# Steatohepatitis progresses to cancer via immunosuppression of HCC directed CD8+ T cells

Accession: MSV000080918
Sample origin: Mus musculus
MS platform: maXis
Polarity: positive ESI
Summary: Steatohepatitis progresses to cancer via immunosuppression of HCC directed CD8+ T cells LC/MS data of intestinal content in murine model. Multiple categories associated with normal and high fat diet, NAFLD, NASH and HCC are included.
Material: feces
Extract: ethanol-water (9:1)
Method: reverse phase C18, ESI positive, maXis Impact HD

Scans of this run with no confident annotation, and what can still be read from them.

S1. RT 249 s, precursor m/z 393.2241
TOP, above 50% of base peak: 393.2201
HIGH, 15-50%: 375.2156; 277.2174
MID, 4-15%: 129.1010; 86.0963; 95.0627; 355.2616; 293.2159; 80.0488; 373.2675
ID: Precursor loses H2O to 375.2156. Small ions: 86.0963 C5H12N+. Commonly read as 86.0963 (leucine or isoleucine immonium), though other structures fit. Formula: undetermined. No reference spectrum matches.

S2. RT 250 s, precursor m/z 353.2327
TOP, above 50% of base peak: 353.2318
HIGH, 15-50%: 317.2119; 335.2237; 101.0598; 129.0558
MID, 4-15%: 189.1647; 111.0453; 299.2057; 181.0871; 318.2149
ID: Precursor loses H2O to 335.2237, 2 H2O to 317.2119. Main product ions: 335.2237 C20H31O4+, 317.2119 C20H29O3+, 101.0598 C5H9O2+. Ion C20H33O5+, likely [M+H]+ of C20H32O5; structure open. Estimated probability 0.73.
Chance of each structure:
- PGI2, CCCCCC(O)C=CC1C(O)CC2OC(=CCCCC(=O)O)CC21 as [M+H]+, p=0.17
- 6-keto-PGF1a, CCCCCC(O)C=CC1C(O)CC(O)C1CC(=O)CCCCC(=O)O as [M+H-H2O]+, p=0.10
- none of these, p=0.73

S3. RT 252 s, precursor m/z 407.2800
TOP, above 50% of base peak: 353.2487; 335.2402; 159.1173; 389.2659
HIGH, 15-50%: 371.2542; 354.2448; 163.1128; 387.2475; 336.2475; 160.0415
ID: Precursor loses 3 H2O to 353.2487. Main product ions: 353.2487 C24H33O2+, 335.2402 C24H31O+. Ion formula C24H39O5+; adduct and structure open.

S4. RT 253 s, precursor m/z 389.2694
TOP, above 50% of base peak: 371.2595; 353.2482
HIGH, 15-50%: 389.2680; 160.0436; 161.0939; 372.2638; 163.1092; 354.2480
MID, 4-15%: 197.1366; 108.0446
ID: Precursor loses H2O to 371.2595, 2 H2O to 353.2482. Fragment formulas: 371.2595 C24H35O3+, 353.2482 C24H33O2+. Ion C24H37O4+, likely [M+H]+ of C24H36O4; structure open. Estimated probability 0.81.
Chance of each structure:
- 3,12-Diketocholanic acid, CC(CCC(=O)O)C1CCC2C3CCC4CC(=O)CCC4(C)C3CC(=O)C12C as [M+H]+, p=0.10
- 3beta-Hydroxy-11-oxo-5beta-chol-8-en-24-oic Acid, CC(CCC(=O)O)C1CCC2C3=C(C(=O)CC21C)C1(C)CCC(O)CC1CC3 as [M+H]+, p=0.04
- 3beta,7alpha,12alpha-Trihydroxychol-5-en-24-oic Acid, CC(CCC(=O)O)C1CCC2C3C(O)C=C4CC(O)CCC4(C)C3CC(O)C12C as [M+H-H2O]+, p=0.04
- none of these, p=0.82

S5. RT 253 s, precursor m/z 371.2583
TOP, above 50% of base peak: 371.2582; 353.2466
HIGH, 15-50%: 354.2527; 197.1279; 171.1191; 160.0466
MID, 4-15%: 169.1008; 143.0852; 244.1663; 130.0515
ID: Precursor loses H2O to 353.2466. Formula: undetermined. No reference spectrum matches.

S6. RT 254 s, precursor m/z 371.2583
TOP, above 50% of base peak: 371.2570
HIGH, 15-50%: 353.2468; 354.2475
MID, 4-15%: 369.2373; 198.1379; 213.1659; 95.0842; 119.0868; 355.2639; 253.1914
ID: Precursor loses H2O to 353.2468. Ion formula C24H35O3+; adduct and structure open.

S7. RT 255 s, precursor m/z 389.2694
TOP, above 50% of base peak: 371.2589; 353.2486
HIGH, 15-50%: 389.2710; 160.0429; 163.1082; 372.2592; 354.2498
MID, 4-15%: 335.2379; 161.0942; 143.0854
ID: Precursor loses H2O to 371.2589, 2 H2O to 353.2486, 3 H2O to 335.2379. Ion C24H37O4+, likely [M+H]+ of C24H36O4; structure open. Class: Steroids and steroid derivatives. Estimated probability 0.89.
Chance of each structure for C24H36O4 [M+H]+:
- 3,12-Diketocholanic acid, CC(CCC(=O)O)C1CCC2C3CCC4CC(=O)CCC4(C)C3CC(=O)C12C, p=0.25
- 3beta-Hydroxy-11-oxo-5beta-chol-8-en-24-oic Acid, CC(CCC(=O)O)C1CCC2C3=C(C(=O)CC21C)C1(C)CCC(O)CC1CC3, p=0.09
- 3alpha-Hydroxy-15-oxo-5beta-chol-8-en-24-oic Acid, CC(CCC(=O)O)C1CC(=O)C2C3=C(CCC21C)C1(C)CCC(O)CC1CC3, p=0.07
- 3beta-Hydroxy-7-oxochol-5-en-24-oic Acid, CC(CCC(=O)O)C1CCC2C3C(=O)C=C4CC(O)CCC4(C)C3CCC12C, p=0.06
- none of these, p=0.53

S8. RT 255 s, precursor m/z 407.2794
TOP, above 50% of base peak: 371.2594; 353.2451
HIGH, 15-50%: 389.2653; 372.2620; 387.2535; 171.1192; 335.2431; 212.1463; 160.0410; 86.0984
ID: Precursor loses 2 H2O to 371.2594. Formula: undetermined. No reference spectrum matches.

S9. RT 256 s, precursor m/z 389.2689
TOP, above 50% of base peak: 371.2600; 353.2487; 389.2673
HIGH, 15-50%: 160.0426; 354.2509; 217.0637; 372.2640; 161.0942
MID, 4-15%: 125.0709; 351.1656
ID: Precursor loses H2O to 371.2600, 2 H2O to 353.2487. Ion C24H37O4+, likely [M+H]+ of C24H36O4; structure open.

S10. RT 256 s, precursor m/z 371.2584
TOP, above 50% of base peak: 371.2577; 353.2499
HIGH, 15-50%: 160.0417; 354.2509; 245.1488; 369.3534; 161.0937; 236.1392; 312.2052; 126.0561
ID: Precursor loses H2O to 353.2499. Small ions: 126.0561 C6H8NO2+. Formula: undetermined. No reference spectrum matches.

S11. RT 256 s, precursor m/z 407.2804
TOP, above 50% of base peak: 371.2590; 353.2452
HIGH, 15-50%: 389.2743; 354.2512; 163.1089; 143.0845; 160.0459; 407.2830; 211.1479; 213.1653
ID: Precursor loses 2 H2O to 371.2590. Assigned ions: 371.2590 C24H35O3+, 211.1479 C16H19+, 143.0845 C11H11+. Ion formula C24H39O5+; adduct and structure open.

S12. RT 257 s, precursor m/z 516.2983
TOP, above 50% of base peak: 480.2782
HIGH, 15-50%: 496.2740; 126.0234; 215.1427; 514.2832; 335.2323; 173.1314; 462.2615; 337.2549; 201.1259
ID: Precursor loses 2 H2O to 480.2782. Assigned ions: 480.2782 C26H42NO5S+, 215.1427 C15H19O+, 126.0234 C2H8NO3S+. Tentative composition C26H46NO7S+.

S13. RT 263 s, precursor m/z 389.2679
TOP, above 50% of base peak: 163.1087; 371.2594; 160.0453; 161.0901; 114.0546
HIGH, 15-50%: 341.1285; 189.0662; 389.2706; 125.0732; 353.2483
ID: Precursor loses H2O to 371.2594, 2 H2O to 353.2483. Ion formula C24H37O4+; adduct and structure open. A better scan would help confirm this. Much of the strong signal is not assigned to this ion.

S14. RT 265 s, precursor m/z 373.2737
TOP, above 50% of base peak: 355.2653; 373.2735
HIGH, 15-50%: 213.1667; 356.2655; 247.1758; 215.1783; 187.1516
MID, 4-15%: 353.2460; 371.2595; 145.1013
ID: Precursor loses H2O to 355.2653. Main product ions: 355.2653 C24H35O2+, 215.1783 C16H23+, 145.1013 C11H13+. Ion formula C24H37O3+; adduct and structure open.

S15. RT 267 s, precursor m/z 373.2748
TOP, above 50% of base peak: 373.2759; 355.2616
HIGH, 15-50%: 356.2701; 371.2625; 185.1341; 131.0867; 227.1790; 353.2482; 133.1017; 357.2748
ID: Tentative composition C24H37O3+. Class: Steroids and steroid derivatives. Estimated probability 0.85.

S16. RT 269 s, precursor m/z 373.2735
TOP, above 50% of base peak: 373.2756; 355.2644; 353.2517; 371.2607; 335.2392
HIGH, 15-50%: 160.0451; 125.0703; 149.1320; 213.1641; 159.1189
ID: Precursor loses H2O to 355.2644. Ion formula C24H37O3+; adduct and structure open. Much of the strong signal is not assigned to this ion.

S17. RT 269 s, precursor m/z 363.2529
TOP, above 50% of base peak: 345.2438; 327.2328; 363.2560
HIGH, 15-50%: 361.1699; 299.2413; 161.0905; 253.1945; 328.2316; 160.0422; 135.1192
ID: Precursor loses H2O to 345.2438, 2 H2O to 327.2328. Peaks explained: 345.2438 C22H33O3+, 327.2328 C22H31O2+, 253.1945 C19H25+. Ion C22H35O4+, likely [M+H]+ of C22H34O4; structure open. Much of the strong signal is not assigned to this ion.

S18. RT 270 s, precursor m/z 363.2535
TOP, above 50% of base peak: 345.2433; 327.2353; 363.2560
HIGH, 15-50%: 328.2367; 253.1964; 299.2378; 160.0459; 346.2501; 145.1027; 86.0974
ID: Precursor loses H2O to 345.2433, CH2O2 + H2O to 299.2378. Small ions: 145.1027 C11H13+, 86.0974 C5H12N+. Commonly read as 86.0974 (leucine or isoleucine immonium), though other structures fit. Formula: undetermined. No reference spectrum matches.

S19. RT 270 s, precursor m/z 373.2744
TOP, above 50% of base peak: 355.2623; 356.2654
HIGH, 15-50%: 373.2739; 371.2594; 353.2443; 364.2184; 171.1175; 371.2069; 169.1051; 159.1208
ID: Precursor loses H2O to 355.2623. Ion formula C24H37O3+; adduct and structure open. Much of the strong signal is not assigned to this ion.

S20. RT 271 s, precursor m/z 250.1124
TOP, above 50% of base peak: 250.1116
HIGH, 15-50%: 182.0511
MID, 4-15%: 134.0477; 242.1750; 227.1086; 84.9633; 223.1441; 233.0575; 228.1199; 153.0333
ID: Precursor loses C5H8 to 182.0511. Tentative composition C11H16N5S+. A better scan would help confirm this.

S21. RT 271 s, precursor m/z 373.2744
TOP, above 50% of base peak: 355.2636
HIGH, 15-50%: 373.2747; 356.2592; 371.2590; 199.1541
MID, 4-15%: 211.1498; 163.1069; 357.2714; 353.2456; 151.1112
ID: Precursor loses H2O to 355.2636. Ion C24H37O3+, likely [M+H]+ of C24H36O3; structure open. Estimated probability 0.72.

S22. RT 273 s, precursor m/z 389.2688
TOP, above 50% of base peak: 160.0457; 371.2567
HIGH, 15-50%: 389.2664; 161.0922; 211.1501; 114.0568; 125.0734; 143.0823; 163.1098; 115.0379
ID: Precursor loses H2O to 371.2567. Ion formula C24H37O4+; adduct and structure open. A better scan would help confirm this. Much of the strong signal is not assigned to this ion.

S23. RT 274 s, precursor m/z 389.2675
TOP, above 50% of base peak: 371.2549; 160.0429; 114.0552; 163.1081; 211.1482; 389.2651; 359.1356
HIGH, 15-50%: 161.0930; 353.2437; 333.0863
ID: Small ions: 114.0552 C5H8NO2+. Formula: undetermined. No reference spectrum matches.

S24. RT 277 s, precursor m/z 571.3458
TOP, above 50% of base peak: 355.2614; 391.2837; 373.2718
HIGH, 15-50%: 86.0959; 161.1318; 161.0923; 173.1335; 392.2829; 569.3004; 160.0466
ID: Precursor loses C6H12O6 to 391.2837. Small ions: 173.1335 C13H17+, 86.0959 C5H12N+. Commonly read as 86.0959 (leucine or isoleucine immonium), though other structures fit. Formula: undetermined. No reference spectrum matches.

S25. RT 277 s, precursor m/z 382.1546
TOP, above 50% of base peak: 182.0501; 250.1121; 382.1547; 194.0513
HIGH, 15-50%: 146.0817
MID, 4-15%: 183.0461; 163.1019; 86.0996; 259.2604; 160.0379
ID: Precursor loses C5H8O4 to 250.1121. Ion C16H24N5O4S+, likely [M+H]+ of C16H23N5O4S; structure open. Class: Purine nucleosides. Estimated probability 0.75.
Chance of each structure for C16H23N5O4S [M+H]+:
- CSc1nc(NCC=C(C)C)c2ncn(C3OC(CO)C(O)C3O)c2n1, p=0.43
- C=C(C)CCNc1nc(SC)nc2c1ncn2C1OC(CO)C(O)C1O, p=0.08
- none of these, p=0.49

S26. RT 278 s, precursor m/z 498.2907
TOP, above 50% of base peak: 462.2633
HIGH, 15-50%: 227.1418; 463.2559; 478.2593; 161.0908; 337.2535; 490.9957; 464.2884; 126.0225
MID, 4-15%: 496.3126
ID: Precursor loses H2O + NH3 to 463.2559. Tentative composition C26H44NO6S+.

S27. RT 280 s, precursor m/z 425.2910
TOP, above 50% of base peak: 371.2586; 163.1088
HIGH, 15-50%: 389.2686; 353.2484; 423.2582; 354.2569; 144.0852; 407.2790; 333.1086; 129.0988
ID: Precursor loses H2O to 407.2790, 2 H2O to 389.2686, 3 H2O to 371.2586. Ion formula C24H41O6+; adduct and structure open. Much of the strong signal is not assigned to this ion.

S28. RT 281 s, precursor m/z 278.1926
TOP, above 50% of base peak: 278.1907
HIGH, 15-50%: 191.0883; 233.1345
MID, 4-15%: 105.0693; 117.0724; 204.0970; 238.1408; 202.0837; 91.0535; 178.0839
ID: Precursor loses C2H7N to 233.1345. Main product ions: 233.1345 C18H17+, 105.0693 C8H9+. Tentative composition C20H24N+.

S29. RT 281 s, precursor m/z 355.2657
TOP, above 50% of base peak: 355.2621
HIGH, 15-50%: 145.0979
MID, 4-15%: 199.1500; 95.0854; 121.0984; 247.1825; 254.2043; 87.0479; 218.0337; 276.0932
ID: Ion formula C24H35O2+; adduct and structure open. A better scan would help confirm this.

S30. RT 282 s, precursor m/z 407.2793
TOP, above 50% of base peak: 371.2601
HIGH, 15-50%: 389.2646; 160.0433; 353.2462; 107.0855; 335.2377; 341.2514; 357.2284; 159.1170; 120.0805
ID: Precursor loses 2 H2O to 371.2601, 3 H2O to 353.2462. Small ions: 159.1170 C12H15+. Formula: undetermined. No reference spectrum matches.
